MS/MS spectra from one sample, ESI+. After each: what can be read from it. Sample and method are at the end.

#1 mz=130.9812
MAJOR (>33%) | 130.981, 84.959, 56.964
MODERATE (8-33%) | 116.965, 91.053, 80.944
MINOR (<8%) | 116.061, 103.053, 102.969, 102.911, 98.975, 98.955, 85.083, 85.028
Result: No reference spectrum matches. Formula: undetermined. RT 0.7 min.

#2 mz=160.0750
MAJOR (>33%) | 132.080 [C9H10N+], 130.064 [C9H8N+], 118.064 [C8H8N+]
MODERATE (8-33%) | 160.075 [C10H10NO+ (precursor)], 131.981, 131.072 [C9H9N+•], 117.056 [C8H7N+•], 115.053 [C9H7+], 114.090, 72.080
MINOR (<8%) | 145.997, 142.064 [C10H8N+], 91.054 [C7H7+], 56.964
Result: [M+H]+ of C10H9NO; probably Indole-3-acetaldehyde, O=CCc1c[nH]c2ccccc12 or a near isomer. Class: Indoles and derivatives. Confidence 0.75. RT 0.7 min.
Structure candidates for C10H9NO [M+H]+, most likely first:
  Indole-3-acetaldehyde, O=CCc1c[nH]c2ccccc12, p=0.39
  not listed, p=0.61

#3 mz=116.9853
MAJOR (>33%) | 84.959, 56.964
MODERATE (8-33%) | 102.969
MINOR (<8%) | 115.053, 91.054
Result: Likely inorganic or metal-containing ion. Confidence 0.80. RT 0.7 min.

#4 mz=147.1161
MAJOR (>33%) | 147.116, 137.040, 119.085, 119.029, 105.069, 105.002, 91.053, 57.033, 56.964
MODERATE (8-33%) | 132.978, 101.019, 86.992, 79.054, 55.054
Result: Best ion formula, uncertain: C11H15+. Possibly formed in the source. RT 0.7 min.

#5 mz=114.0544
MAJOR (>33%) | 114.054 [C5H8NO2+ (precursor)], 68.049 [C4H6N+]
MODERATE (8-33%) | 97.011, 96.080, 86.071, 86.059 [C4H8NO+], 79.054, 72.044 [C3H6NO+], 71.032, 70.065 [C4H8N+], 70.028 [C3H4NO+], 69.069, 55.054 [C4H7+], 55.017 [C3H3O+]
Result: Likely formula C5H7NO2 ([M+H]+, ion C5H8NO2+). Confidence 0.86. RT 0.7 min.

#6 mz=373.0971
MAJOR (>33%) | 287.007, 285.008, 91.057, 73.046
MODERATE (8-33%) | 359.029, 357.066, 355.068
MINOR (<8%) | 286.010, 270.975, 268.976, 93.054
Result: Likely siloxane background ion. Confidence 0.95. RT 0.8 min.

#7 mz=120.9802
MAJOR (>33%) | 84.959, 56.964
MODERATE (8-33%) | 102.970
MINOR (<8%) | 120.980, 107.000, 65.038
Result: Likely calcium adduct ion: CaCH5O4+. Confidence 0.56. RT 0.8 min.

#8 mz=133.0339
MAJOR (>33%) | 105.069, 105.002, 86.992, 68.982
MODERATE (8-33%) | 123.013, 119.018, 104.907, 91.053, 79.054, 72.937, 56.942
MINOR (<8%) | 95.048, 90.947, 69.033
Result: Likely magnesium adduct ion: MgC3H9O4+. Confidence 0.97. RT 0.8 min.

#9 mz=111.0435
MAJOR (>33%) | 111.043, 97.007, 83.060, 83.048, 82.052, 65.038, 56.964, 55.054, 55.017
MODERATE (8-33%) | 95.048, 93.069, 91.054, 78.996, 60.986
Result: Likely formula C6H6O2 ([M+H]+, ion C6H7O2+). RT 0.8 min.

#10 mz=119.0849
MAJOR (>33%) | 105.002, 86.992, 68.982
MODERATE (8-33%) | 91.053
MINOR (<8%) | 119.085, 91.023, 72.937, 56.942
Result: Best ion formula, uncertain: C9H11+. Another ion of the same compound would help confirm this. Much of the strong signal is not assigned to this ion. RT 0.8 min.

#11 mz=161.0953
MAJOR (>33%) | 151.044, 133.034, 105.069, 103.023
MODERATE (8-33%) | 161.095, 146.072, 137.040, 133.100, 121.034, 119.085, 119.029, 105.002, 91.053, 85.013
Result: Ion formula C11H13O+; adduct and structure open. This scan alone may not settle the call. Much of the strong signal is not assigned to this ion. RT 0.8 min.

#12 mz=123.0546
MAJOR (>33%) | 123.054 [C6H7N2O+ (precursor)], 105.002, 80.049 [C5H6N+]
MODERATE (8-33%) | 96.044 [C5H6NO+]
MINOR (<8%) | 106.028, 95.048, 90.947, 86.992, 81.069, 79.054, 72.936, 67.054 [C5H7+], 53.038 [C4H5+]
Result: [M+H]+ of C6H6N2O; probably Nicotinamide, NC(=O)c1cccnc1 or a near isomer. Class: Pyridines and derivatives. Confidence 0.85. RT 0.8 min.
Structure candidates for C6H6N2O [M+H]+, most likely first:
  Nicotinamide, NC(=O)c1cccnc1, p=0.43
  not listed, p=0.57

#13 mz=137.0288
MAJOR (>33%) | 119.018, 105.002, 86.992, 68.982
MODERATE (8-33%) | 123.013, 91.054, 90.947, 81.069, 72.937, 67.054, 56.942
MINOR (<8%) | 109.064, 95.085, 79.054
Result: Likely magnesium adduct ion: MgC2H9O5+. This scan alone may not settle the call. Confidence 0.78. RT 0.8 min.

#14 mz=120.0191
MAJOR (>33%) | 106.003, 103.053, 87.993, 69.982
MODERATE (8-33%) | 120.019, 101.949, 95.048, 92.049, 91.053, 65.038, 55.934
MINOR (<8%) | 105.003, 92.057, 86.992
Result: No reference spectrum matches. Formula: undetermined. Mass differences fit CH4O to 87.993. Small ions: 65.038 C5H5+. RT 0.8 min.

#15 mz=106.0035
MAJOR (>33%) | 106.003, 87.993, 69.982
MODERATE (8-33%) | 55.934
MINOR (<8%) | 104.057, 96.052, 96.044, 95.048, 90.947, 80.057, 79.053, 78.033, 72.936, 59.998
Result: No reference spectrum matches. Formula: undetermined. Mass differences fit H2O to 87.993, 2 H2O to 69.982. RT 0.8 min.

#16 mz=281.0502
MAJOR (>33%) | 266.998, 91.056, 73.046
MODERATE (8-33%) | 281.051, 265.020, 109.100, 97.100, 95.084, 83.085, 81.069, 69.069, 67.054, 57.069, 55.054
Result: Likely siloxane background ion. Confidence 0.95. RT 0.8 min.

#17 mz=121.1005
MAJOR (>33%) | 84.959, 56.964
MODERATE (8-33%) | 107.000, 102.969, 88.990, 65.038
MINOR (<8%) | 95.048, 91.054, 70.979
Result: Ion formula C9H13+; adduct and structure open. Possibly formed in the source. Much of the strong signal is not assigned to this ion. RT 0.8 min.

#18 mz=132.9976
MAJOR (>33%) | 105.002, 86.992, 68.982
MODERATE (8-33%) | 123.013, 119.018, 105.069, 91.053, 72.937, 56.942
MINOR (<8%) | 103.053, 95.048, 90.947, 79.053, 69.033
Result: Likely magnesium adduct ion: MgC2H5O5+. Confidence 0.77. RT 0.8 min.

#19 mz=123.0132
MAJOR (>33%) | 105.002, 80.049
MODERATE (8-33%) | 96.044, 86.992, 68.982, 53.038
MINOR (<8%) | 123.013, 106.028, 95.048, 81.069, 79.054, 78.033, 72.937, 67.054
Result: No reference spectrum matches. Formula: undetermined. Mass differences fit H2O to 105.002, 2 H2O to 86.992, 3 H2O to 68.982. Small ions: 78.033 C5H4N+. RT 0.8 min.

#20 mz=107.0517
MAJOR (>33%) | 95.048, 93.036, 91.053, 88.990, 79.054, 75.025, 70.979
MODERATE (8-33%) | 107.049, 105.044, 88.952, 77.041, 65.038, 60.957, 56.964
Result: Best ion formula, uncertain: C4H11OS+. This spectrum alone may not be enough to confirm it. Much of the strong signal is not assigned to this ion. RT 0.8 min.

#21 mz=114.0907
MAJOR (>33%) | 114.090 [C6H12NO+ (precursor)], 68.049 [C4H6N+]
MODERATE (8-33%) | 97.011, 96.080 [C6H10N+], 86.071, 86.059 [C4H8NO+], 79.054 [C6H7+], 72.044 [C3H6NO+], 71.032, 70.065 [C4H8N+], 70.028 [C3H4NO+], 69.069 [C5H9+], 55.054 [C4H7+], 55.017 [C3H3O+]
Result: Likely formula C6H11NO ([M+H]+, ion C6H12NO+). Confidence 0.71. RT 0.8 min.
Structure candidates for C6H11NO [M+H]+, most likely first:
  Caprolactam, OC1=NCCCCC1, p=0.33
  2-imino-4-methylpentanal, CC(C)CC(=N)C=O, p=0.05
  2-iminohexanal, CCCCC(=N)C=O, p=0.05
  not listed, p=0.57

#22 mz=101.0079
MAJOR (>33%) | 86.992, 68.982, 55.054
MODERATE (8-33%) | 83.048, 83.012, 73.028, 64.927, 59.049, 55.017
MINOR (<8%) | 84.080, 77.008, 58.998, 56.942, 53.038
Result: Likely magnesium adduct ion: MgC2H5O3+. This scan alone may not settle the call. Confidence 0.95. RT 0.8 min.

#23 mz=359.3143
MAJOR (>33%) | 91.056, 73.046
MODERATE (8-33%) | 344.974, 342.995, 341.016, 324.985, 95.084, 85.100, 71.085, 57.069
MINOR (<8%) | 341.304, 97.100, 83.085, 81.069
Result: Ion formula C21H43O4+; adduct and structure open. Much of the strong signal is not assigned to this ion. RT 0.8 min.

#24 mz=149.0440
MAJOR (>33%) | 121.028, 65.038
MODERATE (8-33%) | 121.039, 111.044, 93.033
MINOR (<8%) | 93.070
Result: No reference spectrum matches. Formula: undetermined. RT 0.8 min.

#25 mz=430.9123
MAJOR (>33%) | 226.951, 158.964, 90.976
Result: Likely salt cluster ion: C6H6O12Na7+. Confidence 0.84. RT 0.9 min.

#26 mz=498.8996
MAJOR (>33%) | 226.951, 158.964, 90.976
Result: Likely salt cluster ion: C7H3O10F6Na6+. Confidence 0.96. RT 0.9 min.

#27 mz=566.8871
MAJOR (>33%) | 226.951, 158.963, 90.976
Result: Likely inorganic or metal-containing ion. Confidence 0.80. RT 0.9 min.

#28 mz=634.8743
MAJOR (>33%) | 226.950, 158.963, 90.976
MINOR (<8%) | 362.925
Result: Likely inorganic or metal-containing ion. Confidence 0.80. RT 0.9 min.

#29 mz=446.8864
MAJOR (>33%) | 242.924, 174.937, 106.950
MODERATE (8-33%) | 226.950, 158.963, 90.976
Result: Likely inorganic or metal-containing ion. Confidence 0.80. RT 0.9 min.

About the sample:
Organism or sample type: Homo sapiens
Instrument: Orbitrap Fusion Lumos
Sample metadata: group: suite 1 material B; method: C18 HSS T3, positive mode; material: plasma (NIST RM 8231 suite); extract: cold ethanol protein precipitation
Data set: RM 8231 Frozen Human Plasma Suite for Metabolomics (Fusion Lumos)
